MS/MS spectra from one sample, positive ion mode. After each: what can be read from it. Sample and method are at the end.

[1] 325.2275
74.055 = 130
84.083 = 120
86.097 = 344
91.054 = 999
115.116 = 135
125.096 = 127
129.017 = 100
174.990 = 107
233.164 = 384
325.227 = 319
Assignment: [M]+ of C21H29N2O, probably Denatonium, CC[N+](CC)(CC(=O)Nc1c(C)cccc1C)Cc1ccccc1. Likely class: Carboxylic acids and derivatives. (p = 0.86). RT 13.0 min.
Fragment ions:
86.097 C5H12N+
91.054 C7H7+ benzyl/tropylium
125.096 C8H13O+
233.164 C14H21N2O+ (loss of C7H8)
325.227 C21H29N2O+ precursor
Ranked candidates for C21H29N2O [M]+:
Denatonium, CC[N+](CC)(CC(=O)Nc1c(C)cccc1C)Cc1ccccc1: 86%
other: 14%

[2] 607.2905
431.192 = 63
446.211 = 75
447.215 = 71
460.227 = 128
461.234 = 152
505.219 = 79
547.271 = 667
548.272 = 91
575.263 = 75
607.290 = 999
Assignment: Ion formula probably C36H39N4O5+. (p = 0.57). RT 13.0 min.
Fragment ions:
446.211 C31H28NO2+
460.227 C32H30NO2+
461.234 C30H29N4O+
505.219 C31H29N4O3+
547.271 C34H35N4O3+ (loss of C2H4O2)
575.263 C35H35N4O4+ (loss of CH4O)
607.290 C36H39N4O5+ precursor

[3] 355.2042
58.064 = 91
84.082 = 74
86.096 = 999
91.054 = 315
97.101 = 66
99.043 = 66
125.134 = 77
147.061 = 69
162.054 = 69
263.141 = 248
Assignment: Small ions: 97.101 C7H13+, 91.054 C7H7+, 86.096 C5H12N+, 58.064 C3H8N+. Commonly read as 91.054 (benzyl or tropylium), 86.096 (leucine or isoleucine immonium), though other structures fit. Formula: undetermined. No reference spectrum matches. RT 13.0 min.

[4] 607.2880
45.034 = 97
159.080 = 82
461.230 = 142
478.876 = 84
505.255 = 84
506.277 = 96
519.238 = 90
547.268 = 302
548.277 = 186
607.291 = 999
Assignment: Ion formula probably C36H39N4O5+. This scan alone may not settle the call. (p = 0.80). RT 12.9 min.
Fragment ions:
45.034 C2H5O+
159.080 C11H11O+
506.277 C33H36N3O2+
519.238 C32H31N4O3+ (loss of C4H8O2)
547.268 C34H35N4O3+ (loss of C2H4O2)
607.291 C36H39N4O5+ precursor

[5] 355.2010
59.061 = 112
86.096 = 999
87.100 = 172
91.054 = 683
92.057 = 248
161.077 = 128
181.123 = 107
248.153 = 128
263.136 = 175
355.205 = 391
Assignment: Ion formula probably C21H27N2O3+. This scan alone may not settle the call. (p = 0.81). RT 13.1 min.
Fragment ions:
59.061 C2H7N2+
86.096 C5H12N+
91.054 C7H7+
181.123 C11H17O2+
248.153 C14H20N2O2+•

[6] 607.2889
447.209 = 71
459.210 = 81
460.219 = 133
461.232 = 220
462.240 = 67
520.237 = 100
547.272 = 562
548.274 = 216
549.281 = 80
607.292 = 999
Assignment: Ion formula probably C36H39N4O5+. This scan alone may not settle the call. (p = 0.81). RT 13.0 min.
Fragment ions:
460.219 C27H30N3O4+
547.272 C34H35N4O3+ (loss of C2H4O2)
549.281 C34H37N4O3+ (loss of C2H2O2)
607.292 C36H39N4O5+ precursor

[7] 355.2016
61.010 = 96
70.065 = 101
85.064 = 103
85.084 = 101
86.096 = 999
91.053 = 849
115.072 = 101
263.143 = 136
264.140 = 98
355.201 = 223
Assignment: Ion formula probably C21H27N2O3+. (p = 0.79). RT 13.1 min.
Fragment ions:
70.065 C4H8N+
85.064 C5H9O+
86.096 C5H12N+
91.053 C7H7+
263.143 C19H19O+ (loss of C2H8N2O2)
264.140 C18H18NO+ (loss of C3H9NO2)
355.201 C21H27N2O3+ precursor

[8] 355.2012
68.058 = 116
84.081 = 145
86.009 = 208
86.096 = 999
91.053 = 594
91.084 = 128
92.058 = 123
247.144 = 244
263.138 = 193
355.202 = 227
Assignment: Ion formula C21H27N2O3+; adduct and structure open. This scan alone may not settle the call. (p = 0.93). RT 13.0 min.
Fragment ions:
84.081 C5H10N+
86.096 C5H12N+
91.053 C7H7+
247.144 C14H19N2O2+
263.138 C14H19N2O3+ (loss of C7H8)
355.202 C21H27N2O3+ precursor

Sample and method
Organism or sample type: Nepenthes x ventrata
Mass spectrometer: Bruker Daltonics maXis series
Run details: method: diluted 1:10 injection, positive mode; extract: non-polar (MTBE); time: 0 h; material: leaf blade; treatment: untreated (no prey)
Dataset: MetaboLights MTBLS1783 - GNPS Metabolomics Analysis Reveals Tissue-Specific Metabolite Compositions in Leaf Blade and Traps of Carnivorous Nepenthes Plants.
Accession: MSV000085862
